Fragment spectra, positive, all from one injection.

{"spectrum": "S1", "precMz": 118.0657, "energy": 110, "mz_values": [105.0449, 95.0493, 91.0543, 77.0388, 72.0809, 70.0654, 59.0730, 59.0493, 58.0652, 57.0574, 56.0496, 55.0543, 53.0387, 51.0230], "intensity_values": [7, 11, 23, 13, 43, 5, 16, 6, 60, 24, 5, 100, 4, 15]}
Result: The ion is C8H8N+.

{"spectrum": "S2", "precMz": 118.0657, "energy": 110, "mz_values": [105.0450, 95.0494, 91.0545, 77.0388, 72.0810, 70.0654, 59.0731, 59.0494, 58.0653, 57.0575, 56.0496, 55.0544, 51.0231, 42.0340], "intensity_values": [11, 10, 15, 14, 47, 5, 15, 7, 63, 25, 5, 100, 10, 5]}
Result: The ion is C8H8N+.

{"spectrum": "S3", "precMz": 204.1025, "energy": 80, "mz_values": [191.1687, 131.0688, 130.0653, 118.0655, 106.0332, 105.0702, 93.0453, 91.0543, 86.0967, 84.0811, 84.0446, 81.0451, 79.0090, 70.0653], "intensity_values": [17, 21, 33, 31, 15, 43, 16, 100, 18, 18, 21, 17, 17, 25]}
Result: Likely formula C12H13NO2 ([M+H]+, ion C12H14NO2+). (p = 0.73).
Annotated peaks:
- 70.0653: C4H8N+
- 84.0446: C4H6NO+
- 84.0811: C5H10N+
- 91.0543: C7H7+
- 105.0702: C8H9+ (loss of C4H5NO2)
- 118.0655: C8H8N+ (loss of C4H6O2)
- 130.0653: C9H8N+ (loss of C3H6O2)

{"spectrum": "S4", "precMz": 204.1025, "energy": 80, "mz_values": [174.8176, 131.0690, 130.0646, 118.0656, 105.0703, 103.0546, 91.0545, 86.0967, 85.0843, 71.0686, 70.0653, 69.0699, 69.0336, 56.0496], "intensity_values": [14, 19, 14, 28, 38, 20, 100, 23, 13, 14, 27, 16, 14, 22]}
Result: Ion formula probably C12H14NO2+. (p = 0.89).
Annotated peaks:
- 56.0496: C3H6N+
- 69.0336: C4H5O+
- 69.0699: C5H9+
- 70.0653: C4H8N+
- 91.0545: C7H7+
- 103.0546: C8H7+
- 105.0703: C8H9+ (loss of C4H5NO2)
- 118.0656: C8H8N+ (loss of C4H6O2)
- 130.0646: C9H8N+ (loss of C3H6O2)

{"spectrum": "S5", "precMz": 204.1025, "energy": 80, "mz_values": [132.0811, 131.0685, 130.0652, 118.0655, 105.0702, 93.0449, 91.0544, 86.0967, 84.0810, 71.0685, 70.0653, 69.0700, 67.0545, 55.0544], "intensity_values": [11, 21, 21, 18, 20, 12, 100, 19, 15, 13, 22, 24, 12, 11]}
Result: Ion formula probably C12H14NO2+. (p = 0.89).
Annotated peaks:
- 55.0544: C4H7+
- 67.0545: C5H7+
- 69.0700: C5H9+
- 70.0653: C4H8N+
- 84.0810: C5H10N+
- 91.0544: C7H7+
- 105.0702: C8H9+ (loss of C4H5NO2)
- 118.0655: C8H8N+ (loss of C4H6O2)
- 130.0652: C9H8N+ (loss of C3H6O2)
- 132.0811: C9H10N+ (loss of C3H4O2)

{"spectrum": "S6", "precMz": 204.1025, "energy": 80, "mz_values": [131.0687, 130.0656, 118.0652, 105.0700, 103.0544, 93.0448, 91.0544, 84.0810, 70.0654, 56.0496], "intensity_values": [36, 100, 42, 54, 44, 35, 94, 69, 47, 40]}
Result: Likely formula C12H13NO2 ([M+H]+, ion C12H14NO2+). (p = 0.70).
Annotated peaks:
- 56.0496: C3H6N+
- 70.0654: C4H8N+
- 84.0810: C5H10N+
- 91.0544: C7H7+
- 103.0544: C8H7+
- 105.0700: C8H9+ (loss of C4H5NO2)
- 118.0652: C8H8N+ (loss of C4H6O2)
- 130.0656: C9H8N+ (loss of C3H6O2)

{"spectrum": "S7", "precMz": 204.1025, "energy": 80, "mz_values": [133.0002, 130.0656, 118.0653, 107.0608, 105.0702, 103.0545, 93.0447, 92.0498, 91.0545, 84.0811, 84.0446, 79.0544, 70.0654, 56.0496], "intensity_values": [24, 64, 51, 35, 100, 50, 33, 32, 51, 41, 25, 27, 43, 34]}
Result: Ion formula probably C12H14NO2+. (p = 0.89).
Annotated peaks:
- 56.0496: C3H6N+
- 70.0654: C4H8N+
- 79.0544: C6H7+
- 84.0446: C4H6NO+
- 84.0811: C5H10N+
- 91.0545: C7H7+
- 92.0498: C6H6N+
- 103.0545: C8H7+
- 105.0702: C8H9+ (loss of C4H5NO2)
- 118.0653: C8H8N+ (loss of C4H6O2)
- 130.0656: C9H8N+ (loss of C3H6O2)

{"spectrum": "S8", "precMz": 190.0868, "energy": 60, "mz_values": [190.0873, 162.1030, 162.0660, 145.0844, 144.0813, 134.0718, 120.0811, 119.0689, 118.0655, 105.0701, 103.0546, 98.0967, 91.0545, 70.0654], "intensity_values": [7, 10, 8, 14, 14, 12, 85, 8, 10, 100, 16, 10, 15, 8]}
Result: Likely formula C11H11NO2 ([M+H]+, ion C11H12NO2+). (p = 0.83).
Annotated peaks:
- 70.0654: C4H8N+
- 91.0545: C7H7+ (loss of C4H5NO2)
- 103.0546: C8H7+ (loss of C3H5NO2)
- 105.0701: C8H9+ (loss of C3H3NO2)
- 118.0655: C8H8N+ (loss of C3H4O2)
- 120.0811: C8H10N+ (loss of C3H2O2)
- 144.0813: C10H10N+ (loss of CH2O2)
- 190.0873: precursor

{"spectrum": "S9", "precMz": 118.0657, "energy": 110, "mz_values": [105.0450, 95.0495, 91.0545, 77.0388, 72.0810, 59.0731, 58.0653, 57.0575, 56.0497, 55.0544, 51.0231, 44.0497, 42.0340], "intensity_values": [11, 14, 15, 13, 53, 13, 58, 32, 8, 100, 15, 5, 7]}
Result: The ion is C8H8N+.

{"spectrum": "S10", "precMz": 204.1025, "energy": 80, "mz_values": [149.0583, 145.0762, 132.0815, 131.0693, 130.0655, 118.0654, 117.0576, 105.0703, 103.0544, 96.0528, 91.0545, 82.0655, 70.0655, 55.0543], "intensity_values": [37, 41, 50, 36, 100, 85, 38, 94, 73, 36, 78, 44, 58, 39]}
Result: Likely formula C12H13NO2 ([M+H]+, ion C12H14NO2+). (p = 0.84).
Annotated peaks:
- 55.0543: C4H7+
- 70.0655: C4H8N+
- 82.0655: C5H8N+
- 91.0545: C7H7+
- 103.0544: C8H7+
- 105.0703: C8H9+ (loss of C4H5NO2)
- 117.0576: C8H7N+•
- 118.0654: C8H8N+ (loss of C4H6O2)
- 130.0655: C9H8N+ (loss of C3H6O2)
- 132.0815: C9H10N+ (loss of C3H4O2)

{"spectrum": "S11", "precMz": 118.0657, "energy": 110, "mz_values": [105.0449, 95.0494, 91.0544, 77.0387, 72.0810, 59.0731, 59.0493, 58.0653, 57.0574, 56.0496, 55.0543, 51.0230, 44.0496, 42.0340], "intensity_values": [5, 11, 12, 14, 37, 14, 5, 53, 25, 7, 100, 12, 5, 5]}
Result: The ion is C8H8N+.

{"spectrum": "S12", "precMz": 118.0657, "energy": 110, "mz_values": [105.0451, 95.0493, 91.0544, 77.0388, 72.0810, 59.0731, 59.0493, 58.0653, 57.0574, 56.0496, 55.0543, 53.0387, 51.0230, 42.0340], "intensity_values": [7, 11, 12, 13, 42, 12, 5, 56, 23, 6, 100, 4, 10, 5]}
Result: The ion is C8H8N+.

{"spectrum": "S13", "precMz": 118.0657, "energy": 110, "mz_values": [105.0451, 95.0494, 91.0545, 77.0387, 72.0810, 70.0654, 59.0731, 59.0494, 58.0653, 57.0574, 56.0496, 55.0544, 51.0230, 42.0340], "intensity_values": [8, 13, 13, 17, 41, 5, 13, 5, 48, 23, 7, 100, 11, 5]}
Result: The ion is C8H8N+.

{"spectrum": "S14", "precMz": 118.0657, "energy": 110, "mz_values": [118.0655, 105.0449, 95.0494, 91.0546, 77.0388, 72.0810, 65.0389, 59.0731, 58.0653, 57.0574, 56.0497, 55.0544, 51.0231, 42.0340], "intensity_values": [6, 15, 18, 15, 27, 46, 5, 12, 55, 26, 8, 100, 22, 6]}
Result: The ion is C8H8N+.

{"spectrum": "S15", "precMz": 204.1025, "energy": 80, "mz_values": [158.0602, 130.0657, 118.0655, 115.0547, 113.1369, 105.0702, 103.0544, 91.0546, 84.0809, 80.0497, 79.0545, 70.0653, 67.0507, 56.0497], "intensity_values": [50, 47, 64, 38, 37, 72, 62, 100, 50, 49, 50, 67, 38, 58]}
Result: Likely formula C12H13NO2 ([M+H]+, ion C12H14NO2+). This scan alone may not settle the call. (p = 0.70).
Annotated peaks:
- 56.0497: C3H6N+
- 70.0653: C4H8N+
- 79.0545: C6H7+
- 80.0497: C5H6N+
- 84.0809: C5H10N+
- 91.0546: C7H7+
- 103.0544: C8H7+
- 105.0702: C8H9+ (loss of C4H5NO2)
- 115.0547: C9H7+ (loss of C3H7NO2)
- 118.0655: C8H8N+ (loss of C4H6O2)
- 130.0657: C9H8N+ (loss of C3H6O2)
- 158.0602: C10H8NO+ (loss of C2H6O)

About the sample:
Source: Bacteroides uniformis
Mass spectrometer: Thermo Orbitrap Exploris 480
Preparation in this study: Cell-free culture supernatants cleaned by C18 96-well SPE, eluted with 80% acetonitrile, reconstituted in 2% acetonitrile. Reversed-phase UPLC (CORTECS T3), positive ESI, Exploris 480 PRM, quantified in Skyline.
This injection: material: culture supernatant; medium: tryptic soy broth; strain: strain A6; sample source: Human gut bacteria; chromatography: Reversed phase; CORTECS UPLC T3 (50 x 2.1mm, 1.6um)
Dataset: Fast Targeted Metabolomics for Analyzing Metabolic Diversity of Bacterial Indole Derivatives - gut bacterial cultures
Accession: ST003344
